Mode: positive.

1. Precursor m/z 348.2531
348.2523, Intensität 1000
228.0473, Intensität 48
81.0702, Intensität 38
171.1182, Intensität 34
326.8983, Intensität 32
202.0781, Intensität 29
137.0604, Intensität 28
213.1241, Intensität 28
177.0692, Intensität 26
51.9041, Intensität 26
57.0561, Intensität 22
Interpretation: Ion formula probably C21H34NO3+. Retention 4.4 min.

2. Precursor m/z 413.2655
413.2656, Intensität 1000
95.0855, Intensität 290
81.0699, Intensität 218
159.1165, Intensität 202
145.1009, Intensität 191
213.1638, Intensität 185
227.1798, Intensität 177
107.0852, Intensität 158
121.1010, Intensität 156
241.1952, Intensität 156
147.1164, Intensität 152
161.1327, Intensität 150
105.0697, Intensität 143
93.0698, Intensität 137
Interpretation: Ion formula probably C24H38NaO4+. This scan alone may not settle the call. Retention 4.4 min.
Peak formulas, by exact mass: 413.2656 precursor; 241.1952 C18H25+; 227.1798 C17H23+; 213.1638 C16H21+; 161.1327 C12H17+; 159.1165 C12H15+; 147.1164 C11H15+; 145.1009 C11H13+; 121.1010 C9H13+; 107.0852 C8H11+; 105.0697 C8H9+; 95.0855 C7H11+; 93.0698 C7H9+; 81.0699 C6H9+

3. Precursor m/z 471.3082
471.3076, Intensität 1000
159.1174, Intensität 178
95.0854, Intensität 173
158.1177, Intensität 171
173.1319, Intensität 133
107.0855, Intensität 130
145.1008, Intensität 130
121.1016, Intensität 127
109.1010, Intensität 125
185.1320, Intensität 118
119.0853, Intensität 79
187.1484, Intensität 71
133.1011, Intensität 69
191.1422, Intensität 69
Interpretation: C29H43O5+; most likely C29H42O5 as [M+H]+. No structure assigned. This scan alone may not settle the call. Retention 4.4 min.
Peak formulas, by exact mass: 471.3076 precursor; 191.1422 C13H19O+; 187.1484 C14H19+; 185.1320 C14H17+; 173.1319 C13H17+; 159.1174 C12H15+; 145.1008 C11H13+; 133.1011 C10H13+; 121.1016 C9H13+; 119.0853 C9H11+; 109.1010 C8H13+; 107.0855 C8H11+; 95.0854 C7H11+

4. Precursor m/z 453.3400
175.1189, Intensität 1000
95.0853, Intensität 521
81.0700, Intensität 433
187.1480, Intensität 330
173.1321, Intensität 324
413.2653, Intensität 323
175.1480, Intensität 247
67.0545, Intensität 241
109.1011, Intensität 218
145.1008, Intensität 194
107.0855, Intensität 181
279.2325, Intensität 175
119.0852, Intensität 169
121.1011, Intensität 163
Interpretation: By mass alone: 173.1321 C13H17+, 145.1008 C11H13+, 121.1011 C9H13+, 119.0852 C9H11+, 109.1011 C8H13+, 107.0855 C8H11+, 95.0853 C7H11+, 81.0700 C6H9+, 67.0545 C5H7+. Retention 4.4 min.

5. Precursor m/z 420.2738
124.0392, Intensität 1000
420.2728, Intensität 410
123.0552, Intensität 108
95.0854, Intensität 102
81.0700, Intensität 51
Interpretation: Formula candidates: C24H38NO5+, score 0.75. If C24H38NO5+: main product ions: 95.0854 C7H11+, 81.0700 C6H9+. Retention 4.5 min.

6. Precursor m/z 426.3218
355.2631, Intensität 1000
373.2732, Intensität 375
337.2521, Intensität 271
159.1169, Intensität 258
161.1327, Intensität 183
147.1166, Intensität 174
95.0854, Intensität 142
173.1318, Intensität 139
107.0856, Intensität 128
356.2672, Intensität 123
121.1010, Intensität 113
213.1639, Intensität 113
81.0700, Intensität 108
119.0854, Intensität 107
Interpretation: [M+NH4]+ of C24H40O5, probably Muricholic acid, CC(CCC(=O)O)C1CCC2C3C(O)C(O)C4CC(O)CCC4(C)C3CCC12C. Class: Steroids and steroid derivatives. Retention 4.5 min.
Chance of each structure for C24H40O5 [M+NH4]+: Muricholic acid, CC(CCC(=O)O)C1CCC2C3C(O)C(O)C4CC(O)CCC4(C)C3CCC12C: 0.73; CC(CCC(=O)O)C1CCC2C3C(O)CC4CC(O)CCC4(C)C3C(O)CC12C: 0.05; none of these: 0.22
Peak formulas, by exact mass: 373.2732 C24H37O3+ loss of 2 H2O + NH3; 355.2631 C24H35O2+ loss of H9NO3; 337.2521 C24H33O+ loss of H11NO4; 213.1639 C16H21+; 173.1318 C13H17+; 161.1327 C12H17+; 159.1169 C12H15+; 147.1166 C11H15+; 121.1010 C9H13+; 119.0854 C9H11+; 107.0856 C8H11+; 95.0854 C7H11+; 81.0700 C6H9+

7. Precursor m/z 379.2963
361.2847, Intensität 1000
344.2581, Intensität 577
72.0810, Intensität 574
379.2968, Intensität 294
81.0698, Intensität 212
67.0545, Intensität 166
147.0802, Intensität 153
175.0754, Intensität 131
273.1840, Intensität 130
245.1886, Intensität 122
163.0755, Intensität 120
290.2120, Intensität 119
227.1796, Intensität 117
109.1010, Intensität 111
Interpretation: C22H39N2O3+; most likely C22H38N2O3 as [M+H]+. No structure assigned. Retention 4.6 min.
Peak formulas, by exact mass: 379.2968 precursor; 361.2847 C22H37N2O2+ loss of H2O; 344.2581 C22H34NO2+ loss of H2O + NH3; 290.2120 C18H28NO2+ loss of C4H11NO; 175.0754 C11H11O2+; 163.0755 C10H11O2+; 147.0802 C10H11O+; 109.1010 C8H13+; 81.0698 C6H9+; 72.0810 C4H10N+; 67.0545 C5H7+

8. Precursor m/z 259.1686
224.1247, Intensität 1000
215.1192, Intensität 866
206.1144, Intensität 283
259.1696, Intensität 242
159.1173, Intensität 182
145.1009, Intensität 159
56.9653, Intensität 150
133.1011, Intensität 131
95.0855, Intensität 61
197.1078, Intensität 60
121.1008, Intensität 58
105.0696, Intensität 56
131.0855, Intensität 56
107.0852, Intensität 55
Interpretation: Ion formula probably C17H23O2+. Much of the strong signal is not assigned to this ion. Retention 4.7 min.

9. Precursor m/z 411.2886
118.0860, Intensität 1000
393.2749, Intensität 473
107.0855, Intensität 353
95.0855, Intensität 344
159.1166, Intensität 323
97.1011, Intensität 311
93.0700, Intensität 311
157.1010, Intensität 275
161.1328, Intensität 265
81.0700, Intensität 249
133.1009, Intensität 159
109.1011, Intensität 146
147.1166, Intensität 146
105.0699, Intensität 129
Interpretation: By mass alone: 161.1328 C12H17+, 159.1166 C12H15+, 157.1010 C12H13+, 147.1166 C11H15+, 133.1009 C10H13+, 118.0860 C5H12NO2+, 109.1011 C8H13+, 107.0855 C8H11+, 105.0699 C8H9+, 97.1011 C7H13+, 95.0855 C7H11+, 93.0700 C7H9+, 81.0700 C6H9+. Retention 4.7 min.

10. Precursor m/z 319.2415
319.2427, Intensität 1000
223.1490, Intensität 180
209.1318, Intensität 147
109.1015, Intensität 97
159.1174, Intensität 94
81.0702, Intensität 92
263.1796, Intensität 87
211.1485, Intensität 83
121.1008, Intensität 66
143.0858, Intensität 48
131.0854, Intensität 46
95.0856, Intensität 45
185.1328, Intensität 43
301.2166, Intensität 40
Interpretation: Ion formula probably C24H31+. Retention 4.7 min.
Peak formulas, by exact mass: 319.2427 precursor; 263.1796 C20H23+ loss of C4H8; 223.1490 C17H19+ loss of C7H12; 211.1485 C16H19+; 209.1318 C16H17+; 185.1328 C14H17+; 159.1174 C12H15+; 143.0858 C11H11+; 131.0854 C10H11+; 121.1008 C9H13+; 109.1015 C8H13+; 95.0856 C7H11+; 81.0702 C6H9+

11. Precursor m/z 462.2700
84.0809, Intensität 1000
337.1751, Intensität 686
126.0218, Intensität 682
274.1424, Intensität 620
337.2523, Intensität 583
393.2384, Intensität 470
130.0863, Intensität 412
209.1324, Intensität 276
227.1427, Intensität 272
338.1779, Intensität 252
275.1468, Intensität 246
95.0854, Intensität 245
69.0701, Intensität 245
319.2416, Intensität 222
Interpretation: By mass alone: 130.0863 C6H12NO2+, 95.0854 C7H11+, 84.0809 C5H10N+, 69.0701 C5H9+. Commonly read as 84.0809 (lysine or pipecolate immonium), though other structures fit. Retention 4.7 min.

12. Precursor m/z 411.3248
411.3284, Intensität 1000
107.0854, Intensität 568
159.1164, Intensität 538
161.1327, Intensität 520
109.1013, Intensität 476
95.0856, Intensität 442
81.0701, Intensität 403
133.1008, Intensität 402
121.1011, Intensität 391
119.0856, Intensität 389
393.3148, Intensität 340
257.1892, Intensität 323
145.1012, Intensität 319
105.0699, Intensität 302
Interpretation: Losses from the precursor: H2O to 393.3148. By mass alone: 161.1327 C12H17+, 159.1164 C12H15+, 145.1012 C11H13+, 133.1008 C10H13+, 121.1011 C9H13+, 119.0856 C9H11+, 109.1013 C8H13+, 107.0854 C8H11+, 105.0699 C8H9+, 95.0856 C7H11+, 81.0701 C6H9+. Retention 4.7 min.

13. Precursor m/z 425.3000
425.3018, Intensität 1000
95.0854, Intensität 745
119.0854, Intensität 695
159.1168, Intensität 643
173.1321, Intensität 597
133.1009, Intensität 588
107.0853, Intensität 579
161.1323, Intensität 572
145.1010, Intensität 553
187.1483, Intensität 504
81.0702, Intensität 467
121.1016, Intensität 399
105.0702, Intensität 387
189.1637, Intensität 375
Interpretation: By mass alone: 173.1321 C13H17+, 161.1323 C12H17+, 159.1168 C12H15+, 145.1010 C11H13+, 133.1009 C10H13+, 121.1016 C9H13+, 119.0854 C9H11+, 107.0853 C8H11+, 105.0702 C8H9+, 95.0854 C7H11+, 81.0702 C6H9+. Retention 4.8 min.

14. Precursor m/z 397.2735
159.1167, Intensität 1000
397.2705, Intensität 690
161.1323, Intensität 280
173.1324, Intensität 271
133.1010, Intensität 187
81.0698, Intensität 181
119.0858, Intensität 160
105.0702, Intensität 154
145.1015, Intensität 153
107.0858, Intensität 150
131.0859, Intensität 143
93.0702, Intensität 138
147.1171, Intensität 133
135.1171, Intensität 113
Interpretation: Formula candidates: C26H37O3+, score 0.89. If C26H37O3+: main product ions: 173.1324 C13H17+, 161.1323 C12H17+, 159.1167 C12H15+, 147.1171 C11H15+, 145.1015 C11H13+, 135.1171 C10H15+, 133.1010 C10H13+, 131.0859 C10H11+, 119.0858 C9H11+, 107.0858 C8H11+, 105.0702 C8H9+, 93.0702 C7H9+, 81.0698 C6H9+. Retention 4.8 min.

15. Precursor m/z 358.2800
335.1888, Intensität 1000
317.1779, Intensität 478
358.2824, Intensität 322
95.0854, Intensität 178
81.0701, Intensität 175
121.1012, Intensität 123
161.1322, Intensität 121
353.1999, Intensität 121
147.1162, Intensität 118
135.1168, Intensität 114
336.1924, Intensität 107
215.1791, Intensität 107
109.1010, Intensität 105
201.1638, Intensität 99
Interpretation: By mass alone: 147.1162 C11H15+, 135.1168 C10H15+, 121.1012 C9H13+, 109.1010 C8H13+, 95.0854 C7H11+, 81.0701 C6H9+. Retention 4.9 min.

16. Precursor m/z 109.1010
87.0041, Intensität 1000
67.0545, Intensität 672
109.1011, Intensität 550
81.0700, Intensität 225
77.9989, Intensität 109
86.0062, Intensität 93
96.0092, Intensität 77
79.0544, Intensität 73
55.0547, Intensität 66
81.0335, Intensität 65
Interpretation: Ion formula C8H13+; adduct and structure open. Retention 4.9 min.

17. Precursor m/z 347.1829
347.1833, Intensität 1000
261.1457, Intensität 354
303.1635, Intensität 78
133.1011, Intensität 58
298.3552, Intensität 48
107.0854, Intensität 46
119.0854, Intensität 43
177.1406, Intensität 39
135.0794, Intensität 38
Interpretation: Ion formula probably C18H28NaO5+. This scan alone may not settle the call. Retention 4.9 min.
Peak formulas, by exact mass: 347.1833 precursor; 261.1457 C14H22NaO3+ loss of C4H6O2; 135.0794 C9H11O+; 133.1011 C10H13+; 119.0854 C9H11+; 107.0854 C8H11+

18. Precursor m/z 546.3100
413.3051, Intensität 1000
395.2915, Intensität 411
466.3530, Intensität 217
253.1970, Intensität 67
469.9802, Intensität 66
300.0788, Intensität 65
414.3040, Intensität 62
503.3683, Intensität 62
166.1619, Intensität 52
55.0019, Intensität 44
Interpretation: Ion formula probably C27H48NO8S+. Retention 4.9 min.

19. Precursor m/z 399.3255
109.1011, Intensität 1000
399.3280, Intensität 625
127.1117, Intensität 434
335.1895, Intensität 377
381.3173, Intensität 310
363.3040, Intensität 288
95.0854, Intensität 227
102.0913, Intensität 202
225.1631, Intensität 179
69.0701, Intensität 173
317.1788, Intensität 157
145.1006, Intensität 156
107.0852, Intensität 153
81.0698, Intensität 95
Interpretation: Losses from the precursor: 2 H2O to 363.3040. By mass alone: 145.1006 C11H13+, 127.1117 C8H15O+, 109.1011 C8H13+, 107.0852 C8H11+, 102.0913 C5H12NO+, 95.0854 C7H11+, 81.0698 C6H9+, 69.0701 C5H9+. Retention 4.9 min.

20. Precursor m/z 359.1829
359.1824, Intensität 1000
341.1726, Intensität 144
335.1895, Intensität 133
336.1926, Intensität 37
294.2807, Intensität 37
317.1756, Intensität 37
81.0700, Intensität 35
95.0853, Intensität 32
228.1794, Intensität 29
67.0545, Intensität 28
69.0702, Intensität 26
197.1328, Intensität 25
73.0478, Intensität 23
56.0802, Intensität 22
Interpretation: Ion formula probably C19H28NaO5+. Retention 4.9 min.
Peak formulas, by exact mass: 359.1824 precursor; 341.1726 C19H26NaO4+ loss of H2O; 317.1756 C19H25O4+ loss of H3NaO; 197.1328 C15H17+; 95.0853 C7H11+; 81.0700 C6H9+; 69.0702 C5H9+; 67.0545 C5H7+

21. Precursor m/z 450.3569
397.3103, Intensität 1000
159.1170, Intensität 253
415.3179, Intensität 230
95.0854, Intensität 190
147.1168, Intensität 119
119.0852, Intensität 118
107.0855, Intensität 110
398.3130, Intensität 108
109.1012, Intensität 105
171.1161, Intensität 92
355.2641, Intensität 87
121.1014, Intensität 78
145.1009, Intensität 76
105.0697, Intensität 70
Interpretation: C27H48NO4+; most likely C27H44O4 as [M+NH4]+. No structure assigned. Class: Steroids and steroid derivatives. Retention 5.0 min.
Chance of each structure for C27H44O4 [M+NH4]+: 3beta,7alpha-Dihydroxy-5-cholestenoate, CC(CCCC(C)C1CCC2C3C(O)C=C4CC(O)CCC4(C)C3CCC12C)C(=O)O: 0.17; CC(CCCC(C)C1CCC2C3=CCC4CC(O)CCC4(C)C3CC(O)C21C)C(=O)O (in silico): 0.03; none of these: 0.80
Peak formulas, by exact mass: 397.3103 C27H41O2+ loss of 2 H2O + NH3; 355.2641 C24H35O2+ loss of C3H13NO2; 171.1161 C13H15+; 159.1170 C12H15+; 147.1168 C11H15+; 145.1009 C11H13+; 121.1014 C9H13+; 119.0852 C9H11+; 109.1012 C8H13+; 107.0855 C8H11+; 105.0697 C8H9+; 95.0854 C7H11+

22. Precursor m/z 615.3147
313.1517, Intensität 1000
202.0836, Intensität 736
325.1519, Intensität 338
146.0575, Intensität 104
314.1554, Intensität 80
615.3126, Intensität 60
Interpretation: [M+Na]+ of C33H44N4O6, probably Urobilinogen, CCC1=C(C)C(Cc2[nH]c(Cc3[nH]c(CC4NC(=O)C(C)=C4CC)c(C)c3CCC(=O)O)c(CCC(=O)O)c2C)NC1=O. Class: Tetrapyrroles and derivatives. Retention 5.1 min.
Chance of each structure for C33H44N4O6 [M+Na]+: Urobilinogen, CCC1=C(C)C(Cc2[nH]c(Cc3[nH]c(CC4NC(=O)C(C)=C4CC)c(C)c3CCC(=O)O)c(CCC(=O)O)c2C)NC1=O: 0.74; CCC1=C(C)C(Cc2[nH]c(Cc3[nH]c(CC4NC(=O)C(CC)=C4C)c(C)c3CCC(=O)O)c(CCC(=O)O)c2C)NC1=O: 0.08; none of these: 0.18
Peak formulas, by exact mass: 615.3126 precursor; 202.0836 C10H13NNaO2+; 146.0575 C7H9NNaO+

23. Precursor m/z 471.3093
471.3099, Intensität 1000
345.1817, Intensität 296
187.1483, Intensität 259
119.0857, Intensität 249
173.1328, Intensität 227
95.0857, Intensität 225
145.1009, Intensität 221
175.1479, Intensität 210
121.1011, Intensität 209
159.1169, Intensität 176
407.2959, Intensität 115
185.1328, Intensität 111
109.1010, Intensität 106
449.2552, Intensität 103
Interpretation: Ion formula C29H43O5+; adduct and structure open. Retention 5.1 min.
Peak formulas, by exact mass: 471.3099 precursor; 407.2959 C28H39O2+ loss of CH2O2 + H2O; 187.1483 C14H19+; 185.1328 C14H17+; 175.1479 C13H19+; 173.1328 C13H17+; 159.1169 C12H15+; 145.1009 C11H13+; 121.1011 C9H13+; 119.0857 C9H11+; 109.1010 C8H13+; 95.0857 C7H11+

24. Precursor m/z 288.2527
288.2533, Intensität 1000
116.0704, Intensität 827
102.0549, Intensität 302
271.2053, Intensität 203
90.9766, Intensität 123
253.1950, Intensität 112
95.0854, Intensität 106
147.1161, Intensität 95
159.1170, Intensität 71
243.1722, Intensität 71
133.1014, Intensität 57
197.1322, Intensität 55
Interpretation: [M+H]+ of C16H33NO3; probably 2-(dodecylamino)-3-hydroxybutanoic acid, CCCCCCCCCCCCNC(C(=O)O)C(C)O or a near isomer. Retention 5.2 min.
Chance of each structure for C16H33NO3 [M+H]+: 2-(dodecylamino)-3-hydroxybutanoic acid, CCCCCCCCCCCCNC(C(=O)O)C(C)O: 0.33; 3-[2-hydroxydodecyl(methyl)amino]propanoic acid, CCCCCCCCCCC(O)CN(C)CCC(=O)O: 0.06; none of these: 0.61
Peak formulas, by exact mass: 288.2533 precursor; 147.1161 C11H15+; 133.1014 C10H13+; 116.0704 C5H10NO2+; 102.0549 C4H8NO2+; 95.0854 C7H11+

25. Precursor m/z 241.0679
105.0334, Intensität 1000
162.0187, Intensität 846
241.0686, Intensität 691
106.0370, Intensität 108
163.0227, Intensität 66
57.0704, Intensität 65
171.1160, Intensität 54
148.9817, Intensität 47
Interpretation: C14H10NO3+; most likely C14H9NO3 as [M+H]+. No structure assigned. What was isolated is the M+1 isotope of that ion. Retention 5.2 min.

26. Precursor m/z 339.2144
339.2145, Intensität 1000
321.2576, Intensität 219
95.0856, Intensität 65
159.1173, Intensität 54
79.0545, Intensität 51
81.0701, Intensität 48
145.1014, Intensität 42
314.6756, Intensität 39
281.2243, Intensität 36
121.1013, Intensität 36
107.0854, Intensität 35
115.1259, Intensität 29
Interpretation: By mass alone: 159.1173 C12H15+, 145.1014 C11H13+, 121.1013 C9H13+, 107.0854 C8H11+, 95.0856 C7H11+, 81.0701 C6H9+, 79.0545 C6H7+. Retention 5.2 min.

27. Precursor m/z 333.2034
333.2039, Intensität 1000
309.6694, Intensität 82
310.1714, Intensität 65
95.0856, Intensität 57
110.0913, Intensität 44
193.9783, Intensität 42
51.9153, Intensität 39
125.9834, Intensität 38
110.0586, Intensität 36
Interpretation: Ion formula probably C18H30NaO4+. This scan alone may not settle the call. Retention 5.2 min.

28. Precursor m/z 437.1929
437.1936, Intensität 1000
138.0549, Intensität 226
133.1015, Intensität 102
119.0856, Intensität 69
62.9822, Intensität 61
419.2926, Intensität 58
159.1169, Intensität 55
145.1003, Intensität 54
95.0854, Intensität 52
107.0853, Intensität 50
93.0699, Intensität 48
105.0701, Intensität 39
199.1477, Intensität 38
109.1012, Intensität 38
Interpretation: C24H30NaO6+; most likely C24H30O6 as [M+Na]+. No structure assigned. This ion alone may not settle the call. Retention 5.2 min.
Peak formulas, by exact mass: 437.1936 precursor; 199.1477 C15H19+; 159.1169 C12H15+; 145.1003 C11H13+; 133.1015 C10H13+; 119.0856 C9H11+; 109.1012 C8H13+; 107.0853 C8H11+; 105.0701 C8H9+; 95.0854 C7H11+; 93.0699 C7H9+

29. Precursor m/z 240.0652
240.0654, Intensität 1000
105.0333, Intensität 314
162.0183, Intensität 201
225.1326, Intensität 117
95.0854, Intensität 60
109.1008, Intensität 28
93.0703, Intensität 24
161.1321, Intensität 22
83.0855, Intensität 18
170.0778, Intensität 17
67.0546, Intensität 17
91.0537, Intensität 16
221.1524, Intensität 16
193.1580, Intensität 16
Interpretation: C14H10NO3+; most likely C14H9NO3 as [M+H]+. No structure assigned. This scan alone may not settle the call. Retention 5.2 min.
Chance of each structure: 6-Benzoyl-2(3H)-benzoxazolone, O=C(c1ccccc1)c1ccc2nc(O)oc2c1 as [M+H]+: 0.11; Benzoylpas, O=C(Nc1ccc(C(=O)O)c(O)c1)c1ccccc1 as [M+H-H2O]+: 0.10; none of these: 0.79
Peak formulas, by exact mass: 240.0654 precursor; 105.0333 C7H5O+

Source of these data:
Organism: Mus musculus
Acquired on: Q Exactive
Preparation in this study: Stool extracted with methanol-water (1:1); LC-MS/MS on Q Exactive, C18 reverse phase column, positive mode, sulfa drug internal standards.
Latitude and longitude as deposited: 42.06 N, 87.67 W
Time: post stress
Strain: C57BL/6N
Sleep: ad libitum
Method: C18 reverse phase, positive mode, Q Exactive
Treatment: MV
Extract: methanol-water (1:1)
Material: stool
Title: ONR Primary - Stool
Keywords: sleep, GNPS, ONR, Stool, Metabolomics
